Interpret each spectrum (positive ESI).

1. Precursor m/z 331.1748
> 25 % | 81.0691 [C6H9+] 107.0842 [C8H11+] 109.1006 [C8H13+] 123.1165 [C9H15+] 125.0954 [C8H13O+] 127.0377 [C6H7O3+] 133.1003 [C10H13+ (C6H14O7 lost)] 135.1156 [C10H15+ (C6H12O7 lost)] 153.1275 [C10H17O+ (C6H10O6 lost)]
≤ 25 % | 81.0329 [C5H5O+] 91.0535 [C7H7+] 97.0282 [C5H5O2+] 99.0438 [C5H7O2+] 105.0691 [C8H9+] 124.1207 151.1103 [C10H15O+ (C6H12O6 lost)] 171.1020 189.1100
Ion formula probably C16H27O7+. tR 222 s.
Structure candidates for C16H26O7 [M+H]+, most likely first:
CC1=CCCC(C)CCOC2OC(COC1=O)C(O)C(O)C2O (in silico): 0.07
Picrocrocin, CC1=C(C=O)C(C)(C)CC(OC2OC(CO)C(O)C(O)C2O)C1: 0.06
other: 0.87

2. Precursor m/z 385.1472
> 25 % | 207.1379 [C13H19O2+ (C3H7NaO7 lost)] 385.1474 [C16H26NaO9+ precursor]
≤ 25 % | 107.0853 [C8H11+] 121.1009 [C9H13+] 123.0794 [C8H11O+] 131.1051 [C7H15O2+] 135.1137 137.0952 [C9H13O+] 149.0584 [C9H9O2+] 149.0936 [C8H14NaO+] 151.1099 163.1093 [C9H16NaO+] 165.0889 205.1202 223.0939 [C10H16NaO4+ (C6H10O5 lost)] 223.1341 224.1409 [C13H20O3+•] 225.1478 [C13H21O3+ (C3H5NaO6 lost)]
Ion C16H26NaO9+, likely [M+Na]+ of C16H26O9; structure open. This scan alone may not settle the call. tR 221 s.

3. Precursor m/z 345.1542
> 25 % | 95.0851 [C7H11+] 109.1004 [C8H13+] 119.0848 [C9H11+] 137.0953 [C9H13O+]
≤ 25 % | 69.0339 [C4H5O+] 81.0331 [C5H5O+] 91.0534 [C7H7+] 93.0692 [C7H9+] 96.0872 97.0281 [C5H5O2+] 99.0434 [C5H7O2+] 109.0276 [C6H5O2+] 113.0587 [C6H9O2+] 127.0384 [C6H7O3+] 138.0983 155.1059 [C9H15O2+ (C7H10O6 lost)] 165.0901 [C10H13O2+ (C6H12O6 lost)] 183.1022
Ion C16H25O8+, likely [M+H]+ of C16H24O8; structure open. tR 225 s.

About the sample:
Source given for the study: food metagenome
Mass spectrometer: maXis
Preparation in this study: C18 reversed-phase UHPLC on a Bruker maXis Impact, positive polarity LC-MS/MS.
Setting: food
Material: Raw Honey
Method: maXis Impact C18 RP-UHPLC positive mode
Dataset: GFOP CMI workshop test data
Tags: CMI workshop
